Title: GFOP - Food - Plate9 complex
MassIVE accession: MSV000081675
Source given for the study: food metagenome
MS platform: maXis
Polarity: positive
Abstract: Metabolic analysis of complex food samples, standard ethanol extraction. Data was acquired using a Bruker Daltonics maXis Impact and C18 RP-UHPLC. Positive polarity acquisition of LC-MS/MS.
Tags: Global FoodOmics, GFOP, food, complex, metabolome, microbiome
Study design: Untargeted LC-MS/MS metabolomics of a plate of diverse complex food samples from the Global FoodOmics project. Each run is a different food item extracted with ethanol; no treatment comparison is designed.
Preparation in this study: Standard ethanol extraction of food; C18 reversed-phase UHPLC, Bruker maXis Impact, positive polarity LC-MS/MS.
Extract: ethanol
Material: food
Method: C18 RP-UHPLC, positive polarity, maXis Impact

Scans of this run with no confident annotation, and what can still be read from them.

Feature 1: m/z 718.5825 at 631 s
strong (>30%): 539.5233 538.5198 [C34H68NO3+]
medium (5-30%): 557.5330 556.5303 [C34H70NO4+] 540.5251 520.5095 [C34H66NO2+] 285.3002 284.2961 [C18H38NO+] 272.2591 [C16H34NO2+] 266.2849 [C18H36N+]
weak (<5%): 521.5109 302.3067
Annotation?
Likely the lipid HexCer 34:0;O3 (C40H79NO9, [M+H]+).

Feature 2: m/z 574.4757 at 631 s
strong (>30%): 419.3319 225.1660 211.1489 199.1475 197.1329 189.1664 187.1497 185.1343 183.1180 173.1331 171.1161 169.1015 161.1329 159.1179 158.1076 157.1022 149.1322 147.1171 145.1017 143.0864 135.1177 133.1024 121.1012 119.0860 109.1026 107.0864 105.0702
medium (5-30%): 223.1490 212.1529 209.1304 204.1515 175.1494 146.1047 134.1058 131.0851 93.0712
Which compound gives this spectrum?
Small ions: 173.1331 C13H17+, 169.1015 C13H13+, 161.1329 C12H17+, 159.1179 C12H15+, 157.1022 C12H13+, 147.1171 C11H15+, 145.1017 C11H13+, 143.0864 C11H11+, 135.1177 C10H15+, 133.1024 C10H13+, 121.1012 C9H13+, 119.0860 C9H11+, 109.1026 C8H13+, 107.0864 C8H11+, 105.0702 C8H9+, 93.0712 C7H9+. Tentative formulas, best first: C38H60N3O+, score 0.09.

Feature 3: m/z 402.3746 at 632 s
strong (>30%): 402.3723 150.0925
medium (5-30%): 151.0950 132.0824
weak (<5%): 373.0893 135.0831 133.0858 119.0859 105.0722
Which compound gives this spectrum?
Tentative formulas, best first: C27H48NO+, score 0.83. If right, neutral C27H47NO, [M+H]+. Under C27H48NO+: fragment formulas: 150.0925 C9H12NO+, 132.0824 C9H10N+, 119.0859 C9H11+.

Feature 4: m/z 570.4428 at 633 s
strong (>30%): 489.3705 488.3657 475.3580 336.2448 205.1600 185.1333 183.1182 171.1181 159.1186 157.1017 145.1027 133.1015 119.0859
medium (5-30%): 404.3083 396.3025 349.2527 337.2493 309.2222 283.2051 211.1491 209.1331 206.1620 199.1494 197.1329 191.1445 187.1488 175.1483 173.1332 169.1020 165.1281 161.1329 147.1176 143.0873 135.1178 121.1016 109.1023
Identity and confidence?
Small ions: 173.1332 C13H17+, 171.1181 C13H15+, 169.1020 C13H13+, 161.1329 C12H17+, 159.1186 C12H15+, 157.1017 C12H13+, 147.1176 C11H15+, 145.1027 C11H13+, 143.0873 C11H11+, 135.1178 C10H15+, 133.1015 C10H13+, 121.1016 C9H13+, 119.0859 C9H11+, 109.1023 C8H13+.

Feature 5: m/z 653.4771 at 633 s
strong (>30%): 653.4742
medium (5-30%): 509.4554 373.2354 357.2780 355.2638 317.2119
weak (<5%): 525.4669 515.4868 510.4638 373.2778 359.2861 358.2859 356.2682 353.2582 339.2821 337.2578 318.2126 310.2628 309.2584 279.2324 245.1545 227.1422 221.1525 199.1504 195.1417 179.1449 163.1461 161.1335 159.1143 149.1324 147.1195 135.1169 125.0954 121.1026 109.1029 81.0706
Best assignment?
Small ions: 161.1335 C12H17+, 135.1169 C10H15+, 121.1026 C9H13+, 81.0706 C6H9+.

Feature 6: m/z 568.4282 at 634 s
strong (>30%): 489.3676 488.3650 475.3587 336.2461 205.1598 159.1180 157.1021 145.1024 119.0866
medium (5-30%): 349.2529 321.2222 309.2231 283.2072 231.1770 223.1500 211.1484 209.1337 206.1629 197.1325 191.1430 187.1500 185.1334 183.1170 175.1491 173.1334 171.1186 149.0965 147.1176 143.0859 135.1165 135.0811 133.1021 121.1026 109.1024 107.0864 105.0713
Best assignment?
Small ions: 173.1334 C13H17+, 171.1186 C13H15+, 159.1180 C12H15+, 157.1021 C12H13+, 147.1176 C11H15+, 145.1024 C11H13+, 143.0859 C11H11+, 133.1021 C10H13+, 121.1026 C9H13+, 119.0866 C9H11+, 109.1024 C8H13+, 107.0864 C8H11+, 105.0713 C8H9+. Tentative formulas, best first: C38H54N3O+, score 0.11.

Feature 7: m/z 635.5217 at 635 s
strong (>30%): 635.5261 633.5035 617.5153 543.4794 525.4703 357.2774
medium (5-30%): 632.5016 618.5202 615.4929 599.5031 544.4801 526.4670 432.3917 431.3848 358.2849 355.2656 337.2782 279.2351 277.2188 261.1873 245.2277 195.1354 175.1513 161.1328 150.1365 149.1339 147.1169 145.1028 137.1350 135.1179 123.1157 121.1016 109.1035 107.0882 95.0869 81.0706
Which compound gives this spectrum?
Losses from the precursor: H2O to 617.5153, 2 H2O to 599.5031. Small ions: 161.1328 C12H17+, 149.1339 C11H17+, 147.1169 C11H15+, 145.1028 C11H13+, 135.1179 C10H15+, 121.1016 C9H13+, 95.0869 C7H11+, 81.0706 C6H9+.

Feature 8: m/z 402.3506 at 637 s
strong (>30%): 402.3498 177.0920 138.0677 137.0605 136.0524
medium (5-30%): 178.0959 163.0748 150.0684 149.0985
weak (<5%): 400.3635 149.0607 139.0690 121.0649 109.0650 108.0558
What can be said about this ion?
Tentative formulas, best first: C23H49NO2P+, score 0.10.

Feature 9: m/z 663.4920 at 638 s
strong (>30%): 663.4916 [precursor]
medium (5-30%): 576.4618 [C33H63NNaO5+ (C3H5NO2 lost)] 421.2696 [C21H38N2NaO5+]
weak (<5%): 661.5278 661.4702 660.5121 660.4318 647.4976 646.4768 645.4816 [C36H66N2NaO6+ (H2O lost)] 601.4929 [C35H66N2NaO4+ (CH2O3 lost)] 578.4708 577.4641 558.4508 [C33H61NNaO4+] 423.2789 [C24H39O6+] 422.2674 403.2562 334.2358 [C18H33NNaO3+] 161.1360 128.0332 [C3H7NNaO3+]
Identity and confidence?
Tentatively Topostin D (D640), CCCCCCCCCCCCCC(CC(=O)NCC(=O)NC(CO)C(=O)O)OC(=O)CCCCCCCCCCCC(C)C or a related isomer (C36H68N2O7, [M+Na]+). Class: Carboxylic acids and derivatives.
Possible structures for C36H68N2O7 [M+Na]+ (probability): CC(C)CCCCCCCCCCCC(=O)OC(CCCCCCCCCCC(C)C)CC(=O)NCC(=O)NC(CO)C(=O)O (0.30); Topostin D (D640), CCCCCCCCCCCCCC(CC(=O)NCC(=O)NC(CO)C(=O)O)OC(=O)CCCCCCCCCCCC(C)C (0.11); NAGlySer 15:0/16:0, CCCCCCCCCCCCCCC(=O)OC(CCCCCCCC)CCCCCCC(=O)NCC(=O)NC(CO)C(=O)O (0.04); CC(C)CCCCCCCCCCCC(CC(=O)NCC(=O)NC(CO)C(=O)O)OC(=O)CCCCCCCCCCC(C)C (in silico) (0.03); something else (0.52)

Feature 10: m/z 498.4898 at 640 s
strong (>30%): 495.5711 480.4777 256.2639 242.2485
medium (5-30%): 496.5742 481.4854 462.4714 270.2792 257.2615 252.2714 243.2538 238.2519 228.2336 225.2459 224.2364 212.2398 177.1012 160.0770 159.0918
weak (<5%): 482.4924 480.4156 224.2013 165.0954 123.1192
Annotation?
Ion formula probably C31H64NO3+.

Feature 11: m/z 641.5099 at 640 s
strong (>30%): 294.2432 [C18H32NO2+] 266.2492 [C17H32NO+] 237.2225 [C16H29O+] 145.0616 [C5H9N2O3+]
medium (5-30%): 399.2874 [C21H39N2O5+] 382.2787 381.2765 [C21H37N2O4+] 313.2571 312.2553 [C18H34NO3+] 295.2469 267.2517 238.2262 219.2115 [C16H27+] 163.0733 [C5H11N2O4+] 106.0506 [C3H8NO3+]
weak (<5%): 623.4962 400.2896 330.2650 [C18H36NO4+] 284.2597 280.2647 146.0646 121.1021 116.0349 [C4H6NO3+] 111.1179 [C8H15+]
Annotation?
C36H69N2O7+; most likely C36H68N2O7 as [M+H]+. No structure assigned.
Possible structures for C36H68N2O7 [M+H]+ (probability): Topostin D (D640), CCCCCCCCCCCCCC(CC(=O)NCC(=O)NC(CO)C(=O)O)OC(=O)CCCCCCCCCCCC(C)C (0.21); CC(C)CCCCCCCCCCCC(=O)OC(CCCCCCCCCCC(C)C)CC(=O)NCC(=O)NC(CO)C(=O)O (0.20); NAGlySer 15:0/16:0, CCCCCCCCCCCCCCC(=O)OC(CCCCCCCC)CCCCCCC(=O)NCC(=O)NC(CO)C(=O)O (0.13); something else (0.46)

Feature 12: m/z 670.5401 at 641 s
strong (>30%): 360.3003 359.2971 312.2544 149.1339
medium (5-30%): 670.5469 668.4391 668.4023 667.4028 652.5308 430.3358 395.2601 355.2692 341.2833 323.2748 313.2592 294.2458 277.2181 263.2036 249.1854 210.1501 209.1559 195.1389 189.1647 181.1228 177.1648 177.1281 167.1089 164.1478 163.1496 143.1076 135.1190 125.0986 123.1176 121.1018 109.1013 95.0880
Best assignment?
Small ions: 163.1496 C12H19+, 149.1339 C11H17+, 123.1176 C9H15+, 121.1018 C9H13+, 109.1013 C8H13+. Tentative formulas, best first: C37H72N3O7+, score 0.11.

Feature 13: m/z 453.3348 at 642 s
strong (>30%): 187.0373 [C9H8NaO3+]
medium (5-30%): 453.3347 [precursor] 205.0481 188.0412
Identity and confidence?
Ion formula probably C28H46NaO3+.
Possible structures for C28H46O3 [M+Na]+ (probability): Cc1c(O)cc2c(c1C=O)OC(C)(CCCC(C)CCCC(C)CCCC(C)C)CC2 (0.11); Cc1cc(O)c(C=O)c2c1OC(C)(CCCC(C)CCCC(C)CCCC(C)C)CC2 (0.10); CC(=O)c1c(O)ccc2c1OC(C)(CCCC(C)CCCC(C)CCCC(C)C)CC2 (0.06); CC(=O)c1cc2c(cc1O)OC(C)(CCCC(C)CCCC(C)CCCC(C)C)CC2 (0.04); something else (0.69)

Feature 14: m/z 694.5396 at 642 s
strong (>30%): 676.5651 415.3052 414.3034 [C26H40NO3+] 339.2694 [C24H35O+]
medium (5-30%): 678.5734 677.5703 552.5373 416.3043 340.2739 334.2413 [C20H32NO3+] 332.2170 322.2619 321.2576 259.2074 [C18H27O+] 252.1600 [C14H22NO3+] 238.1453 [C13H20NO3+] 231.1765 [C16H23O+] 229.1608 [C16H21O+] 215.1787 213.1655 [C16H21+] 211.1495 [C16H19+] 203.1442 [C14H19O+] 201.1676 189.1670 189.1276 [C13H17O+] 187.1498 [C14H19+] 177.1286 [C12H17O+] 175.1493 [C13H19+] 161.1332 [C12H17+] 159.1175 [C12H15+] 158.0812 [C7H12NO3+] 149.1353 147.1186 [C11H15+] 145.1004 135.1179 [C10H15+] 133.1039
Best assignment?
Tentatively CCCCCC=CCC=CCCCCCCCC(=O)OC1CCC2(C)C(CCC3C2CC(O)C2(C)C(C(C)CCC(=O)NCC(=O)O)CCC32)C1 or a related isomer (C44H73NO6, [M+H-H2O]+).
Possible structures for C44H73NO6 [M+H-H2O]+ (probability): CCCCCC=CCC=CCCCCCCCC(=O)OC1CCC2(C)C(CCC3C2CC(O)C2(C)C(C(C)CCC(=O)NCC(=O)O)CCC32)C1 (0.54); something else (0.46)

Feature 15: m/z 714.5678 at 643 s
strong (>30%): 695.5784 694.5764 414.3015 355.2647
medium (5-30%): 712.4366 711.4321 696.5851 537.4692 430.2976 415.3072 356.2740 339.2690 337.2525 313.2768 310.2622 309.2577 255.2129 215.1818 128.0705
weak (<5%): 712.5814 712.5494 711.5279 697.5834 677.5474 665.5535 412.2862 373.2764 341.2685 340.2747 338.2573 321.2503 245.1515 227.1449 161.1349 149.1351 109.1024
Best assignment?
Ion formula probably C44H76NO6+. Much of the strong signal is not assigned to this ion.
